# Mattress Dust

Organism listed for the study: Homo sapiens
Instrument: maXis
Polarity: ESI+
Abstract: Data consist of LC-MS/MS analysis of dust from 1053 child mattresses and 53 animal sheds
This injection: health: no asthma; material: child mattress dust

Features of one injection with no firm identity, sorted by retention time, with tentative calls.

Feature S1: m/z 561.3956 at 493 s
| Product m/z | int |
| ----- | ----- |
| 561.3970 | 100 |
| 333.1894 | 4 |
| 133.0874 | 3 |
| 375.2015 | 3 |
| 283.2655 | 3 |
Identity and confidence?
Tentatively Octaethylene glycol monododecyl ether, CCCCCCCCCCCCOCCOCCOCCOCCOCCOCCOCCOCCO or a related isomer (C28H58O9, [M+Na]+). Confidence 0.60.
Peaks:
m/z 133.0874 C6H13O3+
m/z 283.2655 C18H35O2+
m/z 333.1894 C14H30NaO7+
m/z 375.2015 C16H32NaO8+
m/z 561.3970 C28H58NaO9+ (precursor)
Ranked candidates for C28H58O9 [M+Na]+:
Octaethylene glycol monododecyl ether, CCCCCCCCCCCCOCCOCCOCCOCCOCCOCCOCCOCCO, p=0.60
none of these, p=0.40

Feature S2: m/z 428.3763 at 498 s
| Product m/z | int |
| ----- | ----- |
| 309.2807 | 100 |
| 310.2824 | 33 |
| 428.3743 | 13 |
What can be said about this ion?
Tentatively CCCCCCCCC=CCCCCCCCC(=O)OCC[N+](C)(CCO)CCO or a related isomer (C25H50NO4, [M]+). Confidence 0.59.
Peaks:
m/z 309.2807 C20H37O2+
m/z 428.3743 C25H50NO4+ (precursor)
Ranked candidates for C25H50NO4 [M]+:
CCCCCCCCC=CCCCCCCCC(=O)OCC[N+](C)(CCO)CCO, p=0.59
none of these, p=0.41

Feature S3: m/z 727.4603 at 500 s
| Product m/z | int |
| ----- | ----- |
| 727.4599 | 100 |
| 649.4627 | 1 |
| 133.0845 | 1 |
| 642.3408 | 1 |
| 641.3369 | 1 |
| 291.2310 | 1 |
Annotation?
[M+Na]+ of C37H68O12; best candidate, uncertain: CCCCCCCCCc1ccc(OCCOCCOCCOCCOCCOCCOCCOCCOCCOCCOCCO)cc1. Another ion of the same compound would help confirm this. Confidence 0.62.
Peaks:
m/z 133.0845 C6H13O3+
m/z 649.4627 C36H66NaO8+ loss of CH2O4
m/z 727.4599 C37H68NaO12+ (precursor)

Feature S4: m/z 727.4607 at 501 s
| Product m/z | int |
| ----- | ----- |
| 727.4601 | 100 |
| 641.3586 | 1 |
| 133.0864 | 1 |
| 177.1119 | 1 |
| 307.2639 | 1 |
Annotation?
Tentative composition C37H68NaO12+. Another ion of the same compound would help confirm this. Confidence 0.74.
Peaks:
m/z 133.0864 C6H13O3+
m/z 727.4601 C37H68NaO12+ (precursor)

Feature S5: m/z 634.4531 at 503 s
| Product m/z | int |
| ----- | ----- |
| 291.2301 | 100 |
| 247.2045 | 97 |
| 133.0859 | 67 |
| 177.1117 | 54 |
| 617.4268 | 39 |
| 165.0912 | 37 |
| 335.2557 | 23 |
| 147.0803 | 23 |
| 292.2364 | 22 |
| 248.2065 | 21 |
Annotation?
[M+NH4]+ of C33H60O10; best candidate, uncertain: Nonoxynol-9, CCCCCCCCCc1ccc(OCCOCCOCCOCCOCCOCCOCCOCCOCCO)cc1. Class: Phenol ethers. Confidence 0.53.
Peaks:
m/z 133.0859 C6H13O3+
m/z 147.0803 C10H11O+
m/z 165.0912 C10H13O2+
m/z 247.2045 C17H27O+
m/z 291.2301 C19H31O2+
m/z 335.2557 C21H35O3+
m/z 617.4268 C33H61O10+ loss of NH3
Ranked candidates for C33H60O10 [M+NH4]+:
Nonoxynol-9, CCCCCCCCCc1ccc(OCCOCCOCCOCCOCCOCCOCCOCCOCCO)cc1, p=0.53
CCC(C)CCC(CC)c1ccc(OCCOCCOCCOCCOCCOCCOCCOCCOCCO)cc1, p=0.07
CCC(C)CC(C)(CC)c1ccc(OCCOCCOCCOCCOCCOCCOCCOCCOCCO)cc1, p=0.06
CCCCCCC(C)(C)c1ccc(OCCOCCOCCOCCOCCOCCOCCOCCOCCO)cc1, p=0.05
none of these, p=0.29

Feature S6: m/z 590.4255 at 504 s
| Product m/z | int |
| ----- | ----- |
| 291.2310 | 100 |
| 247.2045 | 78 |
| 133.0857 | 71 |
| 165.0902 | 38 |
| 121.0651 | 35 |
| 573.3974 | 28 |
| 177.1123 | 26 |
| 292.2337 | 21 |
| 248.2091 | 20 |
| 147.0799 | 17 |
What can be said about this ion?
Tentatively CCCCCCCCCc1ccc(OCCOCCOCCOCCOCCOCCOCCOCCO)cc1 or a related isomer (C31H56O9, [M+NH4]+). Class: Benzene and substituted derivatives. Confidence 0.52.
Peaks:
m/z 121.0651 C8H9O+
m/z 147.0799 C10H11O+
m/z 165.0902 C10H13O2+
m/z 247.2045 C17H27O+
m/z 291.2310 C19H31O2+
m/z 573.3974 C31H57O9+ loss of NH3
Ranked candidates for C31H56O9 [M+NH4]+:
CCCCCCC(C)(C)c1ccc(OCCOCCOCCOCCOCCOCCOCCOCCO)cc1, p=0.19
CCCCCCCCCc1ccc(OCCOCCOCCOCCOCCOCCOCCOCCO)cc1, p=0.19
none of these, p=0.62

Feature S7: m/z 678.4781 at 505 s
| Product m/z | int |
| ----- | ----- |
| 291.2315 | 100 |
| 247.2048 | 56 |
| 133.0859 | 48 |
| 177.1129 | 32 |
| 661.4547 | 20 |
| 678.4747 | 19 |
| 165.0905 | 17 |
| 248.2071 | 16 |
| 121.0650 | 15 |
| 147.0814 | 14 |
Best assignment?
Tentatively CCCCCCCCCc1ccc(OCCOCCOCCOCCOCCOCCOCCOCCOCCOCCO)cc1 or a related isomer (C35H64O11, [M+NH4]+). Confidence 0.50.
Peaks:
m/z 121.0650 C8H9O+
m/z 133.0859 C6H13O3+
m/z 147.0814 C10H11O+
m/z 165.0905 C10H13O2+
m/z 247.2048 C17H27O+
m/z 291.2315 C19H31O2+
m/z 661.4547 C35H65O11+ loss of NH3
m/z 678.4747 C35H68NO11+ (precursor)
Ranked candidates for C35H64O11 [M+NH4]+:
CCCCCCCCCc1ccc(OCCOCCOCCOCCOCCOCCOCCOCCOCCOCCO)cc1, p=0.27
CCCCCCC(C)(C)c1ccc(OCCOCCOCCOCCOCCOCCOCCOCCOCCOCCO)cc1, p=0.16
CC(C)CC(C)CC(C)c1ccc(OCCOCCOCCOCCOCCOCCOCCOCCOCCOCCO)cc1, p=0.04
none of these, p=0.53

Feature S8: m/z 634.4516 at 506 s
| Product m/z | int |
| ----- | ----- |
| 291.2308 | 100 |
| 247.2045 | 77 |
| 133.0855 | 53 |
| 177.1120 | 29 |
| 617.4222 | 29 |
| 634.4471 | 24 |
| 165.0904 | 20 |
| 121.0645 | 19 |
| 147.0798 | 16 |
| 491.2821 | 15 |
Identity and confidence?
[M+NH4]+ of C33H60O10; best candidate, uncertain: Nonoxynol-9, CCCCCCCCCc1ccc(OCCOCCOCCOCCOCCOCCOCCOCCOCCO)cc1. Class: Phenol ethers. Confidence 0.53.
Peaks:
m/z 121.0645 C8H9O+
m/z 133.0855 C6H13O3+
m/z 147.0798 C10H11O+
m/z 165.0904 C10H13O2+
m/z 247.2045 C17H27O+
m/z 291.2308 C19H31O2+
m/z 491.2821 C24H43O10+
m/z 617.4222 C33H61O10+ loss of NH3
m/z 634.4471 C33H64NO10+ (precursor)
Ranked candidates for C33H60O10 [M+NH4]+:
Nonoxynol-9, CCCCCCCCCc1ccc(OCCOCCOCCOCCOCCOCCOCCOCCOCCO)cc1, p=0.53
CCC(C)CCC(CC)c1ccc(OCCOCCOCCOCCOCCOCCOCCOCCOCCO)cc1, p=0.07
CCC(C)CC(C)(CC)c1ccc(OCCOCCOCCOCCOCCOCCOCCOCCOCCO)cc1, p=0.06
CCCCCCC(C)(C)c1ccc(OCCOCCOCCOCCOCCOCCOCCOCCOCCO)cc1, p=0.05
none of these, p=0.29

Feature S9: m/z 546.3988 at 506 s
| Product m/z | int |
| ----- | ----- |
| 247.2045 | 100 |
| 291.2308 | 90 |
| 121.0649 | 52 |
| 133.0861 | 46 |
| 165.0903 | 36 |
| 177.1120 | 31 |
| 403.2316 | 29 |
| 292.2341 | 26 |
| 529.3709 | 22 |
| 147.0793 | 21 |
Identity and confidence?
Tentatively CCCCCCCCCc1ccc(OCCOCCOCCOCCOCCOCCOCCO)cc1 or a related isomer (C29H52O8, [M+NH4]+). Confidence 0.51.
Peaks:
m/z 121.0649 C8H9O+
m/z 147.0793 C10H11O+
m/z 165.0903 C10H13O2+
m/z 247.2045 C17H27O+
m/z 291.2308 C19H31O2+
m/z 403.2316 C20H35O8+
m/z 529.3709 C29H53O8+ loss of NH3
Ranked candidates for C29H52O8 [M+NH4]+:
CCCCCCCCCc1ccc(OCCOCCOCCOCCOCCOCCOCCO)cc1, p=0.21
CCCCCCC(C)(C)c1ccc(OCCOCCOCCOCCOCCOCCOCCO)cc1, p=0.17
none of these, p=0.62

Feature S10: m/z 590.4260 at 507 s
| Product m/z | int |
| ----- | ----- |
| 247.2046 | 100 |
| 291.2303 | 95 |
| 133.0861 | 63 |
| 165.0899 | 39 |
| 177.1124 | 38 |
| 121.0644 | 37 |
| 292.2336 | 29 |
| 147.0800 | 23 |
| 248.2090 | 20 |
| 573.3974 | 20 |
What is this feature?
Tentatively CCCCCCCCCc1ccc(OCCOCCOCCOCCOCCOCCOCCOCCO)cc1 or a related isomer (C31H56O9, [M+NH4]+). Confidence 0.52.
Peaks:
m/z 121.0644 C8H9O+
m/z 147.0800 C10H11O+
m/z 165.0899 C10H13O2+
m/z 247.2046 C17H27O+
m/z 291.2303 C19H31O2+
m/z 573.3974 C31H57O9+ loss of NH3
Ranked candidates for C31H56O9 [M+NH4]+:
CCCCCCC(C)(C)c1ccc(OCCOCCOCCOCCOCCOCCOCCOCCO)cc1, p=0.19
CCCCCCCCCc1ccc(OCCOCCOCCOCCOCCOCCOCCOCCO)cc1, p=0.19
none of these, p=0.62

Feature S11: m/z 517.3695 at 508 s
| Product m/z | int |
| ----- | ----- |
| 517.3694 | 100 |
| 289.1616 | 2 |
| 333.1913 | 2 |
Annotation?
Tentatively Dodecylheptaglycol, CCCCCCCCCCCCOCCOCCOCCOCCOCCOCCOCCO or a related isomer (C26H54O8, [M+Na]+). Another ion of the same compound would help confirm this. Confidence 0.59.
Peaks:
m/z 289.1616 C12H26NaO6+
m/z 333.1913 C14H30NaO7+
m/z 517.3694 C26H54NaO8+ (precursor)

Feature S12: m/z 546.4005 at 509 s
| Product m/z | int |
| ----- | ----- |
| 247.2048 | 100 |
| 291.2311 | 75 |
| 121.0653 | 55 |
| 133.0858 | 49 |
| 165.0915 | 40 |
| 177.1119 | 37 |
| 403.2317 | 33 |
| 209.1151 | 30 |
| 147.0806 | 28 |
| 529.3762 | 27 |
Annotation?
Tentatively CCCCCCCCCc1ccc(OCCOCCOCCOCCOCCOCCOCCO)cc1 or a related isomer (C29H52O8, [M+NH4]+). Confidence 0.51.
Peaks:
m/z 121.0653 C8H9O+
m/z 147.0806 C10H11O+
m/z 165.0915 C10H13O2+
m/z 209.1151 C12H17O3+
m/z 247.2048 C17H27O+
m/z 291.2311 C19H31O2+
m/z 403.2317 C20H35O8+
m/z 529.3762 C29H53O8+ loss of NH3
Ranked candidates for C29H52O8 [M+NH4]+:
CCCCCCCCCc1ccc(OCCOCCOCCOCCOCCOCCOCCO)cc1, p=0.21
CCCCCCC(C)(C)c1ccc(OCCOCCOCCOCCOCCOCCOCCO)cc1, p=0.17
none of these, p=0.62

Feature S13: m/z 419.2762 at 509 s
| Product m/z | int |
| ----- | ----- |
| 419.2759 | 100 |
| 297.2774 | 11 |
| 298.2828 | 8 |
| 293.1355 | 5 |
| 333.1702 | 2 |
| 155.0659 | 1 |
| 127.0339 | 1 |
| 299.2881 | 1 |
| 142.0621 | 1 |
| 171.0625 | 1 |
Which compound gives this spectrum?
Tentative composition C23H40NaO5+. Another ion of the same compound would help confirm this. Confidence 0.57.
Peaks:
m/z 155.0659 C6H12NaO3+
m/z 171.0625 C6H12NaO4+
m/z 293.1355 C14H22NaO5+
m/z 297.2774 C19H37O2+
m/z 333.1702 C17H26NaO5+ loss of C6H14
m/z 419.2759 C23H40NaO5+ (precursor)

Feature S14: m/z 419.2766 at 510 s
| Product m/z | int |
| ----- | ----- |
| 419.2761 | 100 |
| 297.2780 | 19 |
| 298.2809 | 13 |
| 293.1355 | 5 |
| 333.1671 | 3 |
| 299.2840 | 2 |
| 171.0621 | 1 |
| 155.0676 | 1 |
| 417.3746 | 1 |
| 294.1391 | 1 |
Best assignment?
Tentative composition C23H40NaO5+. Another ion of the same compound would help confirm this. Confidence 0.69.
Peaks:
m/z 155.0676 C6H12NaO3+
m/z 171.0621 C6H12NaO4+
m/z 293.1355 C14H22NaO5+
m/z 297.2780 C19H37O2+
m/z 333.1671 C17H26NaO5+ loss of C6H14
m/z 419.2761 C23H40NaO5+ (precursor)

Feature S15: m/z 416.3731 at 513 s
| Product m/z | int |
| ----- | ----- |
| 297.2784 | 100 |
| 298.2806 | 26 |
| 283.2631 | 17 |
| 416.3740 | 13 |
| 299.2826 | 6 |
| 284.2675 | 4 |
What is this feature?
Tentative composition C24H50NO4+. Confidence 0.75.
Peaks:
m/z 283.2631 C18H35O2+
m/z 297.2784 C19H37O2+
m/z 416.3740 C24H50NO4+ (precursor)
Ranked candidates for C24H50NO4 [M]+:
CCCCCCCCCCCCCCCCC(=O)OCC[N+](C)(CCO)CCO (in silico), p=0.11
none of these, p=0.89

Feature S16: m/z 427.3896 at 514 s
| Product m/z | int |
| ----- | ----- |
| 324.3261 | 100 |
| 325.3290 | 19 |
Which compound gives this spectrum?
Tentatively carboxymethyl-dimethyl-[3-(octadecanoylamino)propyl]azanium, CCCCCCCCCCCCCCCCCC(=O)NCCC[N+](C)(C)CC(=O)[O-] or a related isomer (C25H50N2O3, [M+H]+). Confidence 0.69.
Peaks:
m/z 324.3261 C21H42NO+
Ranked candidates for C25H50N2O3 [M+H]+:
carboxymethyl-dimethyl-[3-(octadecanoylamino)propyl]azanium, CCCCCCCCCCCCCCCCCC(=O)NCCC[N+](C)(C)CC(=O)[O-], p=0.69
CC(C)CCCCCCCCCCCCCCC(=O)NCCC[N+](C)(C)CC(=O)[O-], p=0.06
none of these, p=0.25

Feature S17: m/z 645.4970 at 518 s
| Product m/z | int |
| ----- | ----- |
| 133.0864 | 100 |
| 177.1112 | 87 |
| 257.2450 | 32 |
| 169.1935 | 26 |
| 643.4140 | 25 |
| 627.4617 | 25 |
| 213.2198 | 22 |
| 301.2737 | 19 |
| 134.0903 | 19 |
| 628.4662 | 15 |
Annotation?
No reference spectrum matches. No confident formula. Precursor loses NH3 to 628.4662. By mass alone: 169.1935 C12H25+.

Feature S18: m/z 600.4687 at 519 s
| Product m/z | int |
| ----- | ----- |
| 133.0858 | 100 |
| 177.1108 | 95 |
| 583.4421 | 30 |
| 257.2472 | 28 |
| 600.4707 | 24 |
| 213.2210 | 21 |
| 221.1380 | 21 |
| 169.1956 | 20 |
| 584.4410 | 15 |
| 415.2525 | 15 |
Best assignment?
Tentatively Polidocanol, CCCCCCCCCCCCOCCOCCOCCOCCOCCOCCOCCOCCOCCO or a related isomer (C30H62O10, [M+NH4]+). Class: Organooxygen compounds. Confidence 0.58.
Peaks:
m/z 133.0858 C6H13O3+
m/z 169.1956 C12H25+
m/z 213.2210 C14H29O+
m/z 221.1380 C10H21O5+
m/z 257.2472 C16H33O2+
m/z 415.2525 C18H39O10+
m/z 583.4421 C30H63O10+ loss of NH3
m/z 584.4410 C29H62NO10+ loss of CH4
m/z 600.4707 C30H66NO10+ (precursor)
Ranked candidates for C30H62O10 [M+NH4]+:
Polidocanol, CCCCCCCCCCCCOCCOCCOCCOCCOCCOCCOCCOCCOCCO, p=0.58
none of these, p=0.42

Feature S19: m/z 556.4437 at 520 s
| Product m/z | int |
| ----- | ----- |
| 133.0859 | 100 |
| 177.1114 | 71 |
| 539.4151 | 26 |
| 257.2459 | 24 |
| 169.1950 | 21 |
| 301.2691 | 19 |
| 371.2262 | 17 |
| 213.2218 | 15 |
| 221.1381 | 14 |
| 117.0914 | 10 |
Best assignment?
Tentatively Octaethylene glycol monododecyl ether, CCCCCCCCCCCCOCCOCCOCCOCCOCCOCCOCCOCCO or a related isomer (C28H58O9, [M+NH4]+). Class: Organooxygen compounds. Confidence 0.60.
Peaks:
m/z 117.0914 C6H13O2+
m/z 133.0859 C6H13O3+
m/z 169.1950 C12H25+
m/z 213.2218 C14H29O+
m/z 221.1381 C10H21O5+
m/z 257.2459 C16H33O2+
m/z 371.2262 C16H35O9+
m/z 539.4151 C28H59O9+ loss of NH3
Ranked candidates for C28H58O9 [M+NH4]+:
Octaethylene glycol monododecyl ether, CCCCCCCCCCCCOCCOCCOCCOCCOCCOCCOCCOCCO, p=0.60
none of these, p=0.40

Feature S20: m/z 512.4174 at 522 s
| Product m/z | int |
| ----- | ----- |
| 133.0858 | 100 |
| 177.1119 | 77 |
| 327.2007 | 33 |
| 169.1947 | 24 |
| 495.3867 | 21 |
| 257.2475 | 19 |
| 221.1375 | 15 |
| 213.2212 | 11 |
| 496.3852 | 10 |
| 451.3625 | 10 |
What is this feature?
Tentatively Dodecylheptaglycol, CCCCCCCCCCCCOCCOCCOCCOCCOCCOCCOCCO or a related isomer (C26H54O8, [M+NH4]+). Class: Organooxygen compounds. Confidence 0.64.
Peaks:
m/z 133.0858 C6H13O3+
m/z 169.1947 C12H25+
m/z 213.2212 C14H29O+
m/z 221.1375 C10H21O5+
m/z 257.2475 C16H33O2+
m/z 327.2007 C14H31O8+
m/z 451.3625 C24H51O7+ loss of C2H7NO
m/z 495.3867 C26H55O8+ loss of NH3
m/z 496.3852 C25H54NO8+ loss of CH4
Ranked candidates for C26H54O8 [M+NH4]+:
Dodecylheptaglycol, CCCCCCCCCCCCOCCOCCOCCOCCOCCOCCOCCO, p=0.64
none of these, p=0.36

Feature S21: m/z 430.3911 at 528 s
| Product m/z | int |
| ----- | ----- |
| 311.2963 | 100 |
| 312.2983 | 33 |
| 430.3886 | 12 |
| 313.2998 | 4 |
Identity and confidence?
Tentatively bis(2-hydroxyethyl)-methyl-(2-octadecanoyloxyethyl)azanium, CCCCCCCCCCCCCCCCCC(=O)OCC[N+](C)(CCO)CCO or a related isomer (C25H52NO4, [M]+). Confidence 0.62.
Peaks:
m/z 311.2963 C20H39O2+
m/z 430.3886 C25H52NO4+ (precursor)
Ranked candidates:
bis(2-hydroxyethyl)-methyl-(2-octadecanoyloxyethyl)azanium, CCCCCCCCCCCCCCCCCC(=O)OCC[N+](C)(CCO)CCO as [M]+, p=0.62
2-(2-prop-2-enoxyethoxy)ethyl octadecanoate, C=CCOCCOCCOC(=O)CCCCCCCCCCCCCCCCC as [M+NH4]+, p=0.04
2-[2-[2-(methylamino)ethoxy]ethoxy]ethyl octadecanoate, CCCCCCCCCCCCCCCCCC(=O)OCCOCCOCCNC as [M+H]+, p=0.03
none of these, p=0.31

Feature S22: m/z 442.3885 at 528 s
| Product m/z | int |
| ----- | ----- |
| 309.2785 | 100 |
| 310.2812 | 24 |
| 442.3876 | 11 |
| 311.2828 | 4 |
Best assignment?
Tentative composition C26H52NO4+. A better scan would help confirm this. Confidence 0.87.
Peaks:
m/z 309.2785 C20H37O2+
m/z 442.3876 C26H52NO4+ (precursor)

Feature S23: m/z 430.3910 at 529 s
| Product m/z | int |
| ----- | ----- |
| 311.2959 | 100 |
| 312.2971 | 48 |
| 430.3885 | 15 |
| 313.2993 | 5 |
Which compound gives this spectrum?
Tentatively bis(2-hydroxyethyl)-methyl-(2-octadecanoyloxyethyl)azanium, CCCCCCCCCCCCCCCCCC(=O)OCC[N+](C)(CCO)CCO or a related isomer (C25H52NO4, [M]+). Confidence 0.62.
Peaks:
m/z 311.2959 C20H39O2+
m/z 430.3885 C25H52NO4+ (precursor)
Ranked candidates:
bis(2-hydroxyethyl)-methyl-(2-octadecanoyloxyethyl)azanium, CCCCCCCCCCCCCCCCCC(=O)OCC[N+](C)(CCO)CCO as [M]+, p=0.62
2-(2-prop-2-enoxyethoxy)ethyl octadecanoate, C=CCOCCOCCOC(=O)CCCCCCCCCCCCCCCCC as [M+NH4]+, p=0.04
2-[2-[2-(methylamino)ethoxy]ethoxy]ethyl octadecanoate, CCCCCCCCCCCCCCCCCC(=O)OCCOCCOCCNC as [M+H]+, p=0.03
none of these, p=0.31

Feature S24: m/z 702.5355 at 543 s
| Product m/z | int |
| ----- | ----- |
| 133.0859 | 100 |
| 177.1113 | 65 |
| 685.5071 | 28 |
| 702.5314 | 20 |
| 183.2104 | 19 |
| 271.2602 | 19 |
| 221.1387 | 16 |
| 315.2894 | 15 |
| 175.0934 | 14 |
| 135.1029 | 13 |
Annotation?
Ion C35H76NO12+, likely [M+NH4]+ of C35H72O12; structure open. Confidence 0.77.
Peaks:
m/z 133.0859 C6H13O3+
m/z 135.1029 C6H15O3+
m/z 183.2104 C13H27+
m/z 221.1387 C10H21O5+
m/z 271.2602 C17H35O2+
m/z 315.2894 C19H39O3+
m/z 685.5071 C35H73O12+ loss of NH3
m/z 702.5314 C35H76NO12+ (precursor)
Ranked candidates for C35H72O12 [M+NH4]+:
CCCCCCCCCCCCCOCCOCCOCCOCCOCCOCCOCCOCCOCCOCCOCCO, p=0.32
CC(C)CCCCCCCCCCOCCOCCOCCOCCOCCOCCOCCOCCOCCOCCOCCO, p=0.04
none of these, p=0.64

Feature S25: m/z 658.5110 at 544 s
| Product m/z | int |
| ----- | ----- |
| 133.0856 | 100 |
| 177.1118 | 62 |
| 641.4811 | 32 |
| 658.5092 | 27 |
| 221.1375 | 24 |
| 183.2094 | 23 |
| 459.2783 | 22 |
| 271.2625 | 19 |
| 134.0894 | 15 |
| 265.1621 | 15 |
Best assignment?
Tentatively C13-Alcohol-10-ethoxylate, CCCCCCCCCCCCCOCCOCCOCCOCCOCCOCCOCCOCCOCCOCCO or a related isomer (C33H68O11, [M+NH4]+). Confidence 0.52.
Peaks:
m/z 133.0856 C6H13O3+
m/z 183.2094 C13H27+
m/z 221.1375 C10H21O5+
m/z 265.1621 C12H25O6+
m/z 271.2625 C17H35O2+
m/z 459.2783 C20H43O11+
m/z 641.4811 C33H69O11+ loss of NH3
m/z 658.5092 C33H72NO11+ (precursor)
Ranked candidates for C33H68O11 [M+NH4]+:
C13-Alcohol-10-ethoxylate, CCCCCCCCCCCCCOCCOCCOCCOCCOCCOCCOCCOCCOCCOCCO, p=0.41
CC(C)CCCCCCCCCCOCCOCCOCCOCCOCCOCCOCCOCCOCCOCCO, p=0.04
none of these, p=0.55

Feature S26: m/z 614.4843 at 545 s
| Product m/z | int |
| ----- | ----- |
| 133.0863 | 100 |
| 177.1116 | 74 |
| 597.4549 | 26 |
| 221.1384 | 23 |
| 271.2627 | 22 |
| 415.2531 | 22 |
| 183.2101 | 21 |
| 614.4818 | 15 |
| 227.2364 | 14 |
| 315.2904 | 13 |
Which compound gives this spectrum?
Tentatively CCCCCCCCCCCCCOCCOCCOCCOCCOCCOCCOCCOCCOCCO or a related isomer (C31H64O10, [M+NH4]+). Confidence 0.51.
Peaks:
m/z 133.0863 C6H13O3+
m/z 183.2101 C13H27+
m/z 221.1384 C10H21O5+
m/z 227.2364 C15H31O+
m/z 271.2627 C17H35O2+
m/z 315.2904 C19H39O3+
m/z 415.2531 C18H39O10+
m/z 597.4549 C31H65O10+ loss of NH3
m/z 614.4818 C31H68NO10+ (precursor)
Ranked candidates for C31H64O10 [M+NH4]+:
CCCCCCCCCCCCCOCCOCCOCCOCCOCCOCCOCCOCCOCCO, p=0.37
CC(C)CCCCCCCCCCOCCOCCOCCOCCOCCOCCOCCOCCOCCO, p=0.06
CCCCCCCCCCC(C)COCCOCCOCCOCCOCCOCCOCCOCCOCCO, p=0.04
none of these, p=0.53

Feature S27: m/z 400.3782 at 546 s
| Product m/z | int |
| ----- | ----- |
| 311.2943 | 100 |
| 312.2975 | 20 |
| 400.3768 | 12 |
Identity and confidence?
Tentatively 2-hydroxyethyl-dimethyl-(2-octadecanoyloxyethyl)azanium, CCCCCCCCCCCCCCCCCC(=O)OCC[N+](C)(C)CCO or a related isomer (C24H50NO3, [M]+). Confidence 0.59.
Peaks:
m/z 311.2943 C20H39O2+ loss of C4H11NO
m/z 400.3768 C24H50NO3+ (precursor)
Ranked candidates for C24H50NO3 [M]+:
2-hydroxyethyl-dimethyl-(2-octadecanoyloxyethyl)azanium, CCCCCCCCCCCCCCCCCC(=O)OCC[N+](C)(C)CCO, p=0.59
none of these, p=0.41

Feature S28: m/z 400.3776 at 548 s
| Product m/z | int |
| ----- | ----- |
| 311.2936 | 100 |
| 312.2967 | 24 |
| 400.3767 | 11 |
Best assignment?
Tentatively 2-hydroxyethyl-dimethyl-(2-octadecanoyloxyethyl)azanium, CCCCCCCCCCCCCCCCCC(=O)OCC[N+](C)(C)CCO or a related isomer (C24H50NO3, [M]+). Confidence 0.59.
Peaks:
m/z 311.2936 C20H39O2+ loss of C4H11NO
m/z 400.3767 C24H50NO3+ (precursor)
Ranked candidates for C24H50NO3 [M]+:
2-hydroxyethyl-dimethyl-(2-octadecanoyloxyethyl)azanium, CCCCCCCCCCCCCCCCCC(=O)OCC[N+](C)(C)CCO, p=0.59
none of these, p=0.41

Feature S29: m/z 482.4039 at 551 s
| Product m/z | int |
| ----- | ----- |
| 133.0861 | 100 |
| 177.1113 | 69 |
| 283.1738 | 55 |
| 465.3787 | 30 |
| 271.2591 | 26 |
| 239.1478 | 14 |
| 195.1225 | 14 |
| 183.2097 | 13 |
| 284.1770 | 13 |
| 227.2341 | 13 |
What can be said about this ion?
Ion C25H56NO7+, likely [M+NH4]+ of C25H52O7; structure open. Confidence 0.86.
Peaks:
m/z 183.2097 C13H27+
m/z 195.1225 C8H19O5+
m/z 227.2341 C15H31O+
m/z 239.1478 C10H23O6+
m/z 283.1738 C12H27O7+
m/z 465.3787 C25H53O7+ loss of NH3
Ranked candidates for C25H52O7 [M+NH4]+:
CCCCCCCCCCCCCOCCOCCOCCOCCOCCOCCO, p=0.24
CCCCCCCCCCCC(C)OCCOCCOCCOCCOCCOCCO (in silico), p=0.08
none of these, p=0.68

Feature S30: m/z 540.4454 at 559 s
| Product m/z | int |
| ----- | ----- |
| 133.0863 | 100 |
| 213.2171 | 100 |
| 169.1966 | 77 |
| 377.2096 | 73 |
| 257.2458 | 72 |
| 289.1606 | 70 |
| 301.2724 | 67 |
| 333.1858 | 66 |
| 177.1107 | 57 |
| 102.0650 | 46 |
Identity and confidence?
Ion C28H62NO8+, likely [M+NH4]+ of C28H58O8; structure open.

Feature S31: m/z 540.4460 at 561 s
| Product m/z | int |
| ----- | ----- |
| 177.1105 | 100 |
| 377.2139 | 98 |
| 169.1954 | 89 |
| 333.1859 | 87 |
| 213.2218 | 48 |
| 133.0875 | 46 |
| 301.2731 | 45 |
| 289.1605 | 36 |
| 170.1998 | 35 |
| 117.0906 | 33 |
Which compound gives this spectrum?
Tentative composition C28H62NO8+. A better scan would help confirm this.

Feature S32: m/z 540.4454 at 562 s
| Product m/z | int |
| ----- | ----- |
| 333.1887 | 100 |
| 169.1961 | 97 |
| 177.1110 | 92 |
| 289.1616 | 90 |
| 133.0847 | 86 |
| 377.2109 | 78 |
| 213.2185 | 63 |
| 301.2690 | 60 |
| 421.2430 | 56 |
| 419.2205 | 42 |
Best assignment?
Ion C28H62NO8+, likely [M+NH4]+ of C28H58O8; structure open.

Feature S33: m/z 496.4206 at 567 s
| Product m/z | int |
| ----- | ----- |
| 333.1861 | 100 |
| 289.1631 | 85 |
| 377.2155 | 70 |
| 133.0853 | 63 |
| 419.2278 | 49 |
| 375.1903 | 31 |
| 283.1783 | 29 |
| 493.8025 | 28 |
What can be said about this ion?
Tentative composition C26H58NO7+.

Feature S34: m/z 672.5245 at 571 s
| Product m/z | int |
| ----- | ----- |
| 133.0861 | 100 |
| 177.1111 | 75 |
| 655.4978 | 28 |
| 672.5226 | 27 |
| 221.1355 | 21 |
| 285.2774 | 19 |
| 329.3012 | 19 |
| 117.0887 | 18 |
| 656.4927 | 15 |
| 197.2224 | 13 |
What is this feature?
Tentatively CCCCCCCCCCCCCCOCCOCCOCCOCCOCCOCCOCCOCCOCCOCCO or a related isomer (C34H70O11, [M+NH4]+). Confidence 0.51.
Peaks:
m/z 133.0861 C6H13O3+
m/z 285.2774 C18H37O2+
m/z 329.3012 C20H41O3+
m/z 655.4978 C34H71O11+ loss of NH3
m/z 656.4927 C33H70NO11+ loss of CH4
m/z 672.5226 C34H74NO11+ (precursor)
Ranked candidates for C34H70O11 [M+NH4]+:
CCCCCCCCCCCCCCOCCOCCOCCOCCOCCOCCOCCOCCOCCOCCO, p=0.51
none of these, p=0.49
